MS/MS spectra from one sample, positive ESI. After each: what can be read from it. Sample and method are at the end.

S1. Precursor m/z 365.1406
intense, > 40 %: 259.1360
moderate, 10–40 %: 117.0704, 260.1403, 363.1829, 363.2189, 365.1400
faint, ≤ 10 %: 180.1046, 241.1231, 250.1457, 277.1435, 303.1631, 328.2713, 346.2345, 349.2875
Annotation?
Best ion formula, uncertain: C22H22ClN2O+. Retention 262 s.

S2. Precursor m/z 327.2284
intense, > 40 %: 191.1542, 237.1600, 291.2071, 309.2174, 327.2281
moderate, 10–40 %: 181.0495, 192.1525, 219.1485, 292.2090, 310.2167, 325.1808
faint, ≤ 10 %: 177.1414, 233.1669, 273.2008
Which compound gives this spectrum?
C17H31N2O4+; most likely C17H30N2O4 as [M+H]+. No structure assigned. Retention 186 s.
Peak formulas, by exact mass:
- m/z 191.1542 C12H19N2+
- m/z 237.1600 C13H21N2O2+ (loss of C4H10O2)
- m/z 273.2008 C15H29O4+ (loss of C2H2N2)
- m/z 291.2071 C17H27N2O2+ (loss of 2 H2O)
- m/z 309.2174 C17H29N2O3+ (loss of H2O)
- m/z 327.2281 C17H31N2O4+ (precursor)

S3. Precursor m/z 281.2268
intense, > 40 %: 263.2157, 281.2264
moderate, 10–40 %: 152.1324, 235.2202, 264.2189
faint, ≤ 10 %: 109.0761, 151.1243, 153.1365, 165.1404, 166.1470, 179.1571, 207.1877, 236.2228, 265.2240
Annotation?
Losses from the precursor: H2O to 263.2157, CH2O2 to 235.2202. Retention 247 s.

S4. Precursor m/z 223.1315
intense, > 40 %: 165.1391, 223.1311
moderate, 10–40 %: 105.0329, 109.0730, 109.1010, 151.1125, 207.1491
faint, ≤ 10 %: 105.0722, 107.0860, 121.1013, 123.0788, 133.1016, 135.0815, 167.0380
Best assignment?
Small ions: 121.1013 C9H13+, 109.1010 C8H13+, 107.0860 C8H11+. Retention 207 s.

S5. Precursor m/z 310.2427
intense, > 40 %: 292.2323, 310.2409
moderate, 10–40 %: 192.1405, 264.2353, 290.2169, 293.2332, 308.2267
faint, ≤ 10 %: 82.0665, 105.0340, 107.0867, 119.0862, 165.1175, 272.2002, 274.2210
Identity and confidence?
Losses from the precursor: H2O to 292.2323, CH2O2 to 264.2353. Retention 249 s.

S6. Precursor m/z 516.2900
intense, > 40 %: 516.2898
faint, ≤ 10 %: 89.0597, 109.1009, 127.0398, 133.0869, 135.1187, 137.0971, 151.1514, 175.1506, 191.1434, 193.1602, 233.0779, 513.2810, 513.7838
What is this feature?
Small ions: 109.1009 C8H13+, 89.0597 C4H9O2+. Retention 234 s.

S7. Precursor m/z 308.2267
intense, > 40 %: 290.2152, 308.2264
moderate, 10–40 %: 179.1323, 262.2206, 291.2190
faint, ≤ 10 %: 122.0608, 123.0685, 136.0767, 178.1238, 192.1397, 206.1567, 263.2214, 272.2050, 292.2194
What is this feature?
Losses from the precursor: H2O to 290.2152, CH2O2 to 262.2206. Retention 252 s.

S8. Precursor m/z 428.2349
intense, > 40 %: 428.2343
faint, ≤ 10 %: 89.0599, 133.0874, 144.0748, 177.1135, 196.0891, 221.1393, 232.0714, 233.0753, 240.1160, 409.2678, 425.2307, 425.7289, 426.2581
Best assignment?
Small ions: 89.0599 C4H9O2+. Retention 223 s.

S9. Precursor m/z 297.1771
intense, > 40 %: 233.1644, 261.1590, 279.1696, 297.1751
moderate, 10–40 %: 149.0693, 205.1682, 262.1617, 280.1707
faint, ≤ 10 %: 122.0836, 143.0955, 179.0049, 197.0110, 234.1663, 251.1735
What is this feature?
Ranked ion formulas (unconfirmed): C15H25N2O4+, score 0.75. If right, neutral C15H24N2O4, [M+H]+. If C15H25N2O4+: peaks explained: 279.1696 C15H23N2O3+, 261.1590 C15H21N2O2+, 251.1735 C14H23N2O2+, 233.1644 C14H21N2O+, 205.1682 C13H21N2+, 149.0693 C8H9N2O+. Retention 178 s.

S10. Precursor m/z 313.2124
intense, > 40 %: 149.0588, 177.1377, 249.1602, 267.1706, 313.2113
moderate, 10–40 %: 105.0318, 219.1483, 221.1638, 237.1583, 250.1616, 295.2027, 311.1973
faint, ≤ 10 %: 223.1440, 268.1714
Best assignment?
Losses from the precursor: H2O to 295.2027, C2H6O to 267.1706. Retention 181 s.

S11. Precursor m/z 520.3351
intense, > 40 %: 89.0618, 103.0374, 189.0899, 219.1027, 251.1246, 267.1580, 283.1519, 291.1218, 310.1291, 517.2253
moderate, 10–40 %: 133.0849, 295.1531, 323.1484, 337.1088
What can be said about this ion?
Best ion formula, uncertain: C22H50NO12+. A better scan would help confirm this. Retention 196 s.

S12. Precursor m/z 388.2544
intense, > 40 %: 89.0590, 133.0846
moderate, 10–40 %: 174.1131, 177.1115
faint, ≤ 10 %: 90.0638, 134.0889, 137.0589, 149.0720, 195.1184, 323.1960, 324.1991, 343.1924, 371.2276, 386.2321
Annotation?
Likely Octaethylene glycol, OCCOCCOCCOCCOCCOCCOCCOCCO (C16H34O9, [M+NH4]+). Likely class: Organooxygen compounds. Retention 173 s.
Chance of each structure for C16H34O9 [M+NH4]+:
- 0.87 Octaethylene glycol, OCCOCCOCCOCCOCCOCCOCCOCCO
- 0.13 not listed
Peak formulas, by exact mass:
- m/z 89.0590 C4H9O2+
- m/z 133.0846 C6H13O3+
- m/z 137.0589 C8H9O2+
- m/z 177.1115 C8H17O4+
- m/z 324.1991 C14H30NO7+ (loss of C2H8O2)
- m/z 343.1924 C14H31O9+ (loss of C2H7N)
- m/z 371.2276 C16H35O9+ (loss of NH3)

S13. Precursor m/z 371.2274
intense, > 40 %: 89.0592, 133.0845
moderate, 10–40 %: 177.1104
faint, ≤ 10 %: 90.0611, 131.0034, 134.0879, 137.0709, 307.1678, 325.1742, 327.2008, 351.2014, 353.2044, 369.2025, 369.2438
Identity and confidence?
Likely Octaethylene glycol, OCCOCCOCCOCCOCCOCCOCCOCCO (C16H34O9, [M+H]+). Retention 173 s.
Chance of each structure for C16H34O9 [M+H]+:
- 0.86 Octaethylene glycol, OCCOCCOCCOCCOCCOCCOCCOCCO
- 0.14 not listed
Peak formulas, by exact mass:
- m/z 89.0592 C4H9O2+
- m/z 133.0845 C6H13O3+
- m/z 177.1104 C8H17O4+
- m/z 327.2008 C14H31O8+ (loss of C2H4O)

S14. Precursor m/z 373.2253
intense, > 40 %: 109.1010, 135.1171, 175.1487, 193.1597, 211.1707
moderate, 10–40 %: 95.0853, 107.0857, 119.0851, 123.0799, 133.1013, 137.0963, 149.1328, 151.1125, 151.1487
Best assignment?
Losses from the precursor: C6H10O5 to 211.1707, C6H12O6 to 193.1597. Small ions: 149.1328 C11H17+, 137.0963 C9H13O+, 135.1171 C10H15+, 119.0851 C9H11+, 109.1010 C8H13+, 107.0857 C8H11+, 95.0853 C7H11+. Retention 215 s.

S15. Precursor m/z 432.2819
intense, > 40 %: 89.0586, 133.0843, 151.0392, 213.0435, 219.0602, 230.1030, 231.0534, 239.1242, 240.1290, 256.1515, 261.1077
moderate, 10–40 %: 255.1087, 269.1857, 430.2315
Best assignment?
Best ion formula, uncertain: C18H42NO10+. A better scan would help confirm this. Retention 183 s.

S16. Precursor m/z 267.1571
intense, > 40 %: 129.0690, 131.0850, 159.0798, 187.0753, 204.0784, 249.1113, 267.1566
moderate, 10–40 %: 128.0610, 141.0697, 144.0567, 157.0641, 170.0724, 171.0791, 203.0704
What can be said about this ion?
Best ion formula, uncertain: C15H23O4+. A better scan would help confirm this. Retention 189 s.

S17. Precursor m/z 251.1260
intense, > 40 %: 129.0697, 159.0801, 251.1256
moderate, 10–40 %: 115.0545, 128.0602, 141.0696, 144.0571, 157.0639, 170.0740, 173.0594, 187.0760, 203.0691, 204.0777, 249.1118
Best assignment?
Ranked ion formulas (unconfirmed): C14H19O4+, score 0.76. If right, neutral C14H18O4, [M+H]+. If C14H19O4+: fragments: 203.0691 C12H11O3+, 173.0594 C11H9O2+, 159.0801 C11H11O+, 157.0639 C11H9O+, 141.0696 C11H9+, 129.0697 C10H9+, 115.0545 C9H7+. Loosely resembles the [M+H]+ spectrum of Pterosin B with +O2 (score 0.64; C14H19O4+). Retention 198 s.

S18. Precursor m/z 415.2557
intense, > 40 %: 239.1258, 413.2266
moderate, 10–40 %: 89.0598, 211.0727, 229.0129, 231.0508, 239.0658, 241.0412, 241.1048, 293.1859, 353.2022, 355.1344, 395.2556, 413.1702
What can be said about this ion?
Best ion formula, uncertain: C18H39O10+. A better scan would help confirm this. Some main peaks are unassigned, so the spectrum may be mixed. Retention 183 s.

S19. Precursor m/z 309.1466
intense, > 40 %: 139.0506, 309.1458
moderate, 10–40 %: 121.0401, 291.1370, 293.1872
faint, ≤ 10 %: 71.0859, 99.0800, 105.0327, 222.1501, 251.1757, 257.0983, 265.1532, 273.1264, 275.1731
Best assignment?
Losses from the precursor: H2O to 291.1370. Small ions: 71.0859 C5H11+. Ranked ion formulas (unconfirmed): C12H25N2O5S+, score 0.48; C14H22N4O2P+, score 0.14. Retention 207 s.

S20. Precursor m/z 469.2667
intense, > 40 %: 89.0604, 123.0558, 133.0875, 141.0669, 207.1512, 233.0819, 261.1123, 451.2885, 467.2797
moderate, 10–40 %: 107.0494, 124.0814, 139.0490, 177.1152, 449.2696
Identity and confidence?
Small ions: 89.0604 C4H9O2+. Retention 250 s.

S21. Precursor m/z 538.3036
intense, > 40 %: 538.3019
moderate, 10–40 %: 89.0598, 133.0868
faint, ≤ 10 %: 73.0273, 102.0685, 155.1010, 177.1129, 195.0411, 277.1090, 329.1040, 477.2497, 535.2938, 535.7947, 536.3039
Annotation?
Small ions: 89.0598 C4H9O2+, 73.0273 C3H5O2+. Retention 237 s.

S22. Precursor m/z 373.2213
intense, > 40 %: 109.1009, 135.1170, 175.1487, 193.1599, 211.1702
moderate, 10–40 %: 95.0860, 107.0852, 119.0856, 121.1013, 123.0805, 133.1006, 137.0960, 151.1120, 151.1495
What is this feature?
C19H33O7+; most likely C19H32O7 as [M+H]+. No structure assigned. Likely class: Fatty Acyls. Retention 216 s.
Chance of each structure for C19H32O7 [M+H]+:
- 0.12 CC1=CC(=O)CC(C)(C)C1CCC(C)OC1OC(CO)C(O)C(O)C1O
- 0.88 not listed
Peak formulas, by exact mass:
- m/z 95.0860 C7H11+
- m/z 107.0852 C8H11+
- m/z 109.1009 C8H13+
- m/z 119.0856 C9H11+
- m/z 121.1013 C9H13+
- m/z 123.0805 C8H11O+
- m/z 133.1006 C10H13+
- m/z 135.1170 C10H15+
- m/z 137.0960 C9H13O+
- m/z 151.1120 C10H15O+

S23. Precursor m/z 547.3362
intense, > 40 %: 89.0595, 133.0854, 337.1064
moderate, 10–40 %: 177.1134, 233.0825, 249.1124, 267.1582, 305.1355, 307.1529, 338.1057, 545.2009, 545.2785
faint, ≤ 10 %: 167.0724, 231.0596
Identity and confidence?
Small ions: 89.0595 C4H9O2+. Retention 200 s.

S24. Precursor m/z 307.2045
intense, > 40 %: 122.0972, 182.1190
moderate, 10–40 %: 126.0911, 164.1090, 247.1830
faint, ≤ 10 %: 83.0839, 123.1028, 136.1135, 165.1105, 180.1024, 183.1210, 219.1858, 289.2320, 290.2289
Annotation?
Losses from the precursor: C2H4O2 to 247.1830. Small ions: 83.0839 C6H11+. Retention 262 s.

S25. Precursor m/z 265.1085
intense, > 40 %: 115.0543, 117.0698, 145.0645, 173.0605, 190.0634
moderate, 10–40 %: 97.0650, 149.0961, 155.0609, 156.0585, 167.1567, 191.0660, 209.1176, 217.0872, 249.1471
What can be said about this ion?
The ion is C14H17O5+. A better scan would help confirm this. Retention 212 s.

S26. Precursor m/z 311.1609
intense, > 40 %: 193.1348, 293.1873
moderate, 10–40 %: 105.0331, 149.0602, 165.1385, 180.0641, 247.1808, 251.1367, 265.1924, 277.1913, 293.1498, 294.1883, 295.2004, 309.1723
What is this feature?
The ion is C15H23N2O5+. A better scan would help confirm this. Retention 194 s.

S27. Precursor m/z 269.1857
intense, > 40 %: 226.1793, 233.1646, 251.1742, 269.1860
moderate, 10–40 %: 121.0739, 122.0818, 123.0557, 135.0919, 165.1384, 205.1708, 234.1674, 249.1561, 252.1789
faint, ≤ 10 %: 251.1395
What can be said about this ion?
Best ion formula, uncertain: C14H25N2O3+. Retention 171 s.
Peak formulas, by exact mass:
- m/z 121.0739 C7H9N2+
- m/z 123.0557 C6H7N2O+
- m/z 135.0919 C8H11N2+
- m/z 165.1384 C10H17N2+
- m/z 226.1793 C13H24NO2+ (loss of HNCO)
- m/z 233.1646 C14H21N2O+ (loss of 2 H2O)
- m/z 251.1742 C14H23N2O2+ (loss of H2O)
- m/z 269.1860 C14H25N2O3+ (precursor)

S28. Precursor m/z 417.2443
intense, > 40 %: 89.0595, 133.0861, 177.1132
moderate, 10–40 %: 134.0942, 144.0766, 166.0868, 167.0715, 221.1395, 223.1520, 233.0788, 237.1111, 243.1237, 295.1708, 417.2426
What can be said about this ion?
Small ions: 89.0595 C4H9O2+. Retention 223 s.

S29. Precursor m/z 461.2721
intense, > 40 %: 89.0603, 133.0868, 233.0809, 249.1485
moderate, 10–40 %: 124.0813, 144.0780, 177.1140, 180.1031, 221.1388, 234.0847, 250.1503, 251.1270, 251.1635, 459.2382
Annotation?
Small ions: 89.0603 C4H9O2+. Retention 229 s.

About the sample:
Organism or sample type: Homo sapiens
MS platform: maXis
This injection: material: rectal swab; method: C18 RP-UHPLC, positive, Bruker maXis Impact; clinical group: pregnant; treatment: before probiotic supplement
Title: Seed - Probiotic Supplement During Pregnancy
